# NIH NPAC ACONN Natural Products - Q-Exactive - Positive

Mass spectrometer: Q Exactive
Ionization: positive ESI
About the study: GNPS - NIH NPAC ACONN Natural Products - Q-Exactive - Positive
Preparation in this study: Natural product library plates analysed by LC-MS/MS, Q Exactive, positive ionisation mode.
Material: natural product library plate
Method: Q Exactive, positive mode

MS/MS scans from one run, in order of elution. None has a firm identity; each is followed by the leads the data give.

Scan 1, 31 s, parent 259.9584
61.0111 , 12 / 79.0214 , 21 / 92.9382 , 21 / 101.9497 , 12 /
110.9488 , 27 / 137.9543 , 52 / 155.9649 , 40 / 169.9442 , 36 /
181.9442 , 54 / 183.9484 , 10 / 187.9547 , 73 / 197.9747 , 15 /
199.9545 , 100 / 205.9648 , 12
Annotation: Likely inorganic or metal-containing ion. Estimated probability 0.80.

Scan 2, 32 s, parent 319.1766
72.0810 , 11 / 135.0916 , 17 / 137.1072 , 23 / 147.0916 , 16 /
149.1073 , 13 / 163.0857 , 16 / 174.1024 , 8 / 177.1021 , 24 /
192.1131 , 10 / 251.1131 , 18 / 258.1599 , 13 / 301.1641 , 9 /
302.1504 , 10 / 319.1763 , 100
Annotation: C16H23N4O3+; most likely C16H22N4O3 as [M+H]+. No structure assigned. Estimated probability 0.82.
Peak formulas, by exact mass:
- 319.1763: precursor
- 302.1504: C16H20N3O3+ (loss of NH3)
- 258.1599: C15H20N3O+ (loss of CH3NO2)
- 251.1131: C11H15N4O3+ (loss of C5H8)
- 192.1131: C10H14N3O+
- 177.1021: C10H13N2O+
- 174.1024: C10H12N3+
- 163.0857: C9H11N2O+
- 149.1073: C9H13N2+
- 147.0916: C9H11N2+
- 137.1072: C8H13N2+
- 135.0916: C8H11N2+
- 72.0810: C4H10N+
Structure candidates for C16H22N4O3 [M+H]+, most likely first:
- CC(C)C(N)C(=O)C1(N)C(=O)N(C)c2ccccc2N(C)C1=O 0.21
- CCCC(N)C(=O)C1(N)C(=O)N(C)c2ccccc2N(C)C1=O 0.11
- other 0.68

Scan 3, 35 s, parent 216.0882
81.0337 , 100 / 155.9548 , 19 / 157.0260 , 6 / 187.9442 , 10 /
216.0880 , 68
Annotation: Tentatively kinetin, c1coc(CNc2[nH]cnc3ncnc2-3)c1 (C10H9N5O, [M+H]+). Class: Imidazopyrimidines. Estimated probability 0.55.
Peak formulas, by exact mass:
- 216.0880: precursor
- 81.0337: C5H5O+
Structure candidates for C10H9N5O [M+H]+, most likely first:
- kinetin, c1coc(CNc2[nH]cnc3ncnc2-3)c1 0.55
- N-(furan-2-ylmethyl)-1H-pyrazolo[5,4-d]pyrimidin-4-amine, c1coc(CN=c2ncnc3[nH][nH]cc2-3)c1 0.07
- other 0.38

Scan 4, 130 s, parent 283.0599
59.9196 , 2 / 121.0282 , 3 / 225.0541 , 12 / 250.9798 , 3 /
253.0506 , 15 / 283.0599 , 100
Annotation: C16H11O5+; most likely C16H10O5 as [M+H]+. No structure assigned.

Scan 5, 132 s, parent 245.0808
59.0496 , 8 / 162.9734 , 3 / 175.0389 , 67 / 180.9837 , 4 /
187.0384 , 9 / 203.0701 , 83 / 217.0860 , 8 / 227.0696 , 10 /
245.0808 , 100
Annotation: [M+H-H2O]+ of C14H14O5, probably Khellactone, CC1(C)Oc2ccc3ccc(=O)oc3c2C(O)C1O. Class: Coumarins and derivatives. Estimated probability 0.86.
Peak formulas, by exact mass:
- 245.0808: precursor
- 227.0696: C14H11O3+ (loss of H2O)
- 217.0860: C13H13O3+ (loss of CO)
- 203.0701: C12H11O3+ (loss of C2H2O)
- 187.0384: C11H7O3+ (loss of C3H6O)
- 175.0389: C10H7O3+ (loss of C4H6O)
- 59.0496: C3H7O+
Structure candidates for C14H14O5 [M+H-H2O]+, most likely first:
- Khellactone, CC1(C)Oc2ccc3ccc(=O)oc3c2C(O)C1O 0.86
- CC1(C)Oc2c(ccc3ccc(=O)oc23)C(O)C1O 0.05
- CC1(C)Oc2ccc3c(=O)ccoc3c2C(O)C1O 0.04
- other 0.05

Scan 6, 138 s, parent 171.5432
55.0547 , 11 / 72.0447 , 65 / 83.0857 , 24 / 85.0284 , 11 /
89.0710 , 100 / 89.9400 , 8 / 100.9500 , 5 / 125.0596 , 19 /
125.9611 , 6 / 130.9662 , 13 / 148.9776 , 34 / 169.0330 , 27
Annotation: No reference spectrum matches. No confident formula.

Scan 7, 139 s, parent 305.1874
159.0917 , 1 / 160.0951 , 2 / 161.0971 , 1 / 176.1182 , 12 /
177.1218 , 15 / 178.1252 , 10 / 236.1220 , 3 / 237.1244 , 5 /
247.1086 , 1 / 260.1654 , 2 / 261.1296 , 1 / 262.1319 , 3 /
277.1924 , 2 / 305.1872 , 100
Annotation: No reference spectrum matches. No confident formula. Losses from the precursor: CO to 277.1924, CH3NO to 260.1654, C5H8 to 237.1244. By mass alone: 159.0917 C10H11N2+.

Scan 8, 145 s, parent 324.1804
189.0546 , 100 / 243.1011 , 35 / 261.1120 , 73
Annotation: C17H26NO5+; most likely C17H22O5 as [M+NH4]+. No structure assigned. Class: Coumarins and derivatives. Estimated probability 0.78.
Peak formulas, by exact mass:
- 261.1120: C15H17O4+ (loss of C2H9NO)
- 243.1011: C15H15O3+ (loss of C2H11NO2)
Structure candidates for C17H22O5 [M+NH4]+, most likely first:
- CCOC(C)(C)C(O)Cc1c(OC)ccc2ccc(=O)oc12 0.39
- 8-(2-ethoxy-3-hydroxy-3-methylbutyl)-7-methoxychromen-2-one, CCOC(Cc1c(OC)ccc2ccc(=O)oc12)C(C)(C)O 0.04
- other 0.57

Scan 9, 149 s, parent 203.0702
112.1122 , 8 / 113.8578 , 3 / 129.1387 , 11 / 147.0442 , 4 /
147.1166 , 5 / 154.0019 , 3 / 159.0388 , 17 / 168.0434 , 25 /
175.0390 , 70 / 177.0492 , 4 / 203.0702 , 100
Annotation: Ion formula probably C12H11O3+. Estimated probability 0.86.
Peak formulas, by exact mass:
- 203.0702: precursor
- 175.0390: C10H7O3+ (loss of C2H4)
- 147.0442: C9H7O2+ (loss of C3H4O)
Structure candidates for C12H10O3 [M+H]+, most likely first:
- 7,8-dihydro-6H-furo[2,3-g]chromene-2-carbaldehyde, O=Cc1cc2cc3c(cc2o1)CCCO3 0.31
- 7-hydroxy-3-prop-2-enylchromen-2-one, C=CCc1cc2ccc(O)cc2oc1=O 0.12
- 3-(4-oxo-2,3-dihydrochromen-7-yl)prop-2-enal, O=CC=Cc1ccc2c(c1)OCCC2=O 0.10
- 7-hydroxy-8-prop-2-enylchromen-2-one, C=CCc1c(O)ccc2ccc(=O)oc12 0.09
- other 0.38

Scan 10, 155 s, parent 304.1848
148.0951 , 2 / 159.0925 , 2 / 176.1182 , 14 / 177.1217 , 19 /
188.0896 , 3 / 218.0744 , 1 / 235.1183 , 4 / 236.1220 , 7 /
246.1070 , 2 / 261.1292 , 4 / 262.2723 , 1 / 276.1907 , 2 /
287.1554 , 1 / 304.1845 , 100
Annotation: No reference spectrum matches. No confident formula. Losses from the precursor: CO to 276.1907, C5H8 to 236.1220.

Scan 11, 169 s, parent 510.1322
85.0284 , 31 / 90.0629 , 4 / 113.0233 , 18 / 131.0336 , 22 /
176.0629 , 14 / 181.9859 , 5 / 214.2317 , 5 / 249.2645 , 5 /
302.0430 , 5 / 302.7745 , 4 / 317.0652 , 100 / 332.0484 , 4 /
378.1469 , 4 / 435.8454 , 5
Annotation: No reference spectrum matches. No confident formula. By mass alone: 131.0336 C5H7O4+, 113.0233 C5H5O3+, 85.0284 C4H5O2+.

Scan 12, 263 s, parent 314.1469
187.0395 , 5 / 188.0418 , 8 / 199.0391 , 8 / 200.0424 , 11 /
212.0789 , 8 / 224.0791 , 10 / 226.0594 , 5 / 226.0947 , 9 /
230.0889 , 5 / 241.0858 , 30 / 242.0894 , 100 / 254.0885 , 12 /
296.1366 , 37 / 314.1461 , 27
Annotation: Ion formula C19H21O4+; adduct and structure open. The selected precursor is its M+1 isotope peak.

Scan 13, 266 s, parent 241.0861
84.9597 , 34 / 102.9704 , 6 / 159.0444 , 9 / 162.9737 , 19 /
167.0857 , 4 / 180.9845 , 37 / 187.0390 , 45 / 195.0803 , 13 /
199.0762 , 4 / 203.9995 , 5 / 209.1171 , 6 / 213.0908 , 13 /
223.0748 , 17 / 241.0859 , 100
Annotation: Ion formula C15H13O3+; adduct and structure open.

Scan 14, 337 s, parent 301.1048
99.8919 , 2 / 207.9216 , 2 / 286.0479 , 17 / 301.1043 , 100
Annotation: Ion formula probably C15H18NaO5+. This ion alone may not settle the call.

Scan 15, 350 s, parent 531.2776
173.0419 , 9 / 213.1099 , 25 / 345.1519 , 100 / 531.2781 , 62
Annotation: Ion formula probably C24H44NaO11+. Estimated probability 0.72.
Peak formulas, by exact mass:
- 531.2781: precursor
- 345.1519: C14H26NaO8+
- 213.1099: C9H18NaO4+
- 173.0419: C5H10NaO5+

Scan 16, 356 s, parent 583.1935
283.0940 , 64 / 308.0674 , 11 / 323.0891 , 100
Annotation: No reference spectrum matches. Candidate ion formulas, none certain: C32H32NaO9+ 0.61. If right, neutral C32H32O9, [M+Na]+. Assuming C32H32NaO9+: fragments: 323.0891 C17H16NaO5+, 283.0940 C15H16NaO4+.

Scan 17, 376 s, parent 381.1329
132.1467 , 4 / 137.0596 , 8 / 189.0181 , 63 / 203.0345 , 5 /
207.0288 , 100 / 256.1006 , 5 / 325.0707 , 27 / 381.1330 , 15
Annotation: Ion formula probably C22H21O6+. Estimated probability 0.63.
Peak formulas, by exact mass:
- 381.1330: precursor
- 325.0707: C18H13O6+ (loss of C4H8)
- 207.0288: C10H7O5+
- 203.0345: C11H7O4+
- 137.0596: C8H9O2+

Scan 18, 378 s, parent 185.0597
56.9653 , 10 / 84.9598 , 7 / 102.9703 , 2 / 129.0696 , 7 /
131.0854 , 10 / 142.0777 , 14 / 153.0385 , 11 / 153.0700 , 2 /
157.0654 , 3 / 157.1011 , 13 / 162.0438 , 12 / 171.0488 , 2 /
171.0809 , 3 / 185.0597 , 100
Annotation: Ion formula C12H9O2+; adduct and structure open. Possibly formed in the source.

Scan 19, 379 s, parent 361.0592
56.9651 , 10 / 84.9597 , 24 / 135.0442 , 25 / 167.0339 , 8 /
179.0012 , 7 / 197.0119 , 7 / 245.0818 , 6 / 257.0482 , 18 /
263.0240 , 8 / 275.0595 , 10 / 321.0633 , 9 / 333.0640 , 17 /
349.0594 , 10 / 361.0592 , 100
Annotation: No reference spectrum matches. No confident formula. Losses from the precursor: CO to 333.0640, C3H2O3 to 275.0595.

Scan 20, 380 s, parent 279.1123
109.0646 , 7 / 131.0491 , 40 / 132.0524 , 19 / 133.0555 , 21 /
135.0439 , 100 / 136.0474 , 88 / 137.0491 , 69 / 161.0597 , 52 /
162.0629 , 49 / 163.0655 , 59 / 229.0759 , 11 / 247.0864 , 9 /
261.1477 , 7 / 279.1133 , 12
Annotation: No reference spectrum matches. Candidate ion formulas, none certain: C9H19N4O4S+ 0.72. If right, neutral C9H18N4O4S, [M+H]+. Assuming C9H19N4O4S+: main product ions: 247.0864 C8H15N4O3S+, 229.0759 C8H13N4O2S+, 163.0655 C4H11N4OS+, 109.0646 C7H9O+. Losses from the precursor: C6H10O4 to 133.0555.

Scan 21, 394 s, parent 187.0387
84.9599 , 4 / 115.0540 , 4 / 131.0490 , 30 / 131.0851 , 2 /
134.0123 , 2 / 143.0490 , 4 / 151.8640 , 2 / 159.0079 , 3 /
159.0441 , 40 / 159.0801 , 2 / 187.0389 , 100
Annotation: C11H7O3+; most likely C11H6O3 as [M+H]+. No structure assigned. Class: Coumarins and derivatives. Estimated probability 0.87.
Peak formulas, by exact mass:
- 187.0389: precursor
- 159.0441: C10H7O2+ (loss of CO)
- 143.0490: C10H7O+ (loss of CO2)
- 131.0490: C9H7O+ (loss of C2O2)
- 115.0540: C9H7+ (loss of C2O3)
Structure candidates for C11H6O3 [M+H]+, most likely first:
- angelicin, O=c1ccc2ccc3occc3c2o1 0.27
- Pseudoisopsoralen, O=c1ccc2ccc3ccoc3c2o1 0.07
- pyrano[3,2-b][1]benzofuran-2-one, O=c1ccc2oc3ccccc3c2o1 0.05
- Psoralen, O=c1ccc2cc3ccoc3cc2o1 0.05
- other 0.56

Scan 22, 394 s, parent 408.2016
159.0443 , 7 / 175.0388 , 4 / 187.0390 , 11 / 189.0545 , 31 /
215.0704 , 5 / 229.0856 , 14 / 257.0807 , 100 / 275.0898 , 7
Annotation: C21H30NO7+; most likely C21H26O7 as [M+NH4]+. No structure assigned. Much of the strong signal is not assigned to this ion.

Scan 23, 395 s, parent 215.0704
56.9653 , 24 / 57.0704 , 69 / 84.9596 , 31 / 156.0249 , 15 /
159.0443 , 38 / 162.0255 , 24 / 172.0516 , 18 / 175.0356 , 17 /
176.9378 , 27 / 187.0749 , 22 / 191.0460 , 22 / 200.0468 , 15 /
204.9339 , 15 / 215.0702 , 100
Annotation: Ion formula probably C13H11O3+.

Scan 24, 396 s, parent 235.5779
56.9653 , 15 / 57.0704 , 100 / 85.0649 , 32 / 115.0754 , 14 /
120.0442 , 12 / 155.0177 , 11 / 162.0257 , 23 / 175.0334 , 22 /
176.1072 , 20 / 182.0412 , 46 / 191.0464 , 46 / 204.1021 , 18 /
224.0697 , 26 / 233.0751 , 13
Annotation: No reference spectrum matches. No confident formula.

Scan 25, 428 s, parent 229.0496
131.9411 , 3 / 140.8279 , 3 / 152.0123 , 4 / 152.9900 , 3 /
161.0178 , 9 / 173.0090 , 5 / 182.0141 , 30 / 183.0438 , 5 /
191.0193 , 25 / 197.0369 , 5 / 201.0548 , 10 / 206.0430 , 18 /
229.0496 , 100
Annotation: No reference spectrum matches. No confident formula. Losses from the precursor: CO to 201.0548, CH2O2 to 183.0438.

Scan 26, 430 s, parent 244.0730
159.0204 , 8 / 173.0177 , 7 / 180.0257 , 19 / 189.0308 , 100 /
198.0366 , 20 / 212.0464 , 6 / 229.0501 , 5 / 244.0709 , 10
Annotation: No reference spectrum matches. Candidate ion formulas, none certain: C10H15NO4P+ 0.46.

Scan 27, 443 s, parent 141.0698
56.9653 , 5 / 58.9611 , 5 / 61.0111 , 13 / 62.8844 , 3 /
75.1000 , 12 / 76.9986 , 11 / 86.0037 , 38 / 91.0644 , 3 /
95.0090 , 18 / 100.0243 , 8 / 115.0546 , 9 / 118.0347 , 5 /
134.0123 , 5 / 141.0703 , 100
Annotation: Ion formula probably C11H9+. Possibly formed in the source.

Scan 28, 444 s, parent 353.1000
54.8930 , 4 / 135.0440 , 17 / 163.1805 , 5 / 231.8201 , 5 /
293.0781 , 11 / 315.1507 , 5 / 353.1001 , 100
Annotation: Ion formula probably C18H18NaO6+. Estimated probability 0.79.
Peak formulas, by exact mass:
- 353.1001: precursor
- 293.0781: C16H14NaO4+ (loss of C2H4O2)
- 135.0440: C8H7O2+
Structure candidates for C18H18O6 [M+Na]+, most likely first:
- (2-acetyl-3,5-dimethoxyphenyl) 4-methoxybenzoate, COc1ccc(C(=O)Oc2cc(OC)cc(OC)c2C(C)=O)cc1 0.12
- Acetylalkannin, CC(=O)OC(CC=C(C)C)C1=CC(=O)c2c(O)ccc(O)c2C1=O 0.07
- other 0.81

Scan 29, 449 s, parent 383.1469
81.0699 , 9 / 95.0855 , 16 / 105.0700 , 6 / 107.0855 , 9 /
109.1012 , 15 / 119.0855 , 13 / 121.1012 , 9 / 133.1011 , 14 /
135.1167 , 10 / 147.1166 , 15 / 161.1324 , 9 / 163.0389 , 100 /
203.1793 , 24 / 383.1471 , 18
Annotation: Ion formula probably C20H24NaO6+. Estimated probability 0.52.
Peak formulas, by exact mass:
- 383.1471: precursor
- 163.0389: C9H7O3+
- 161.1324: C12H17+
- 147.1166: C11H15+
- 135.1167: C10H15+
- 133.1011: C10H13+
- 121.1012: C9H13+
- 119.0855: C9H11+
- 109.1012: C8H13+
- 107.0855: C8H11+
- 105.0700: C8H9+
- 95.0855: C7H11+
- 81.0699: C6H9+
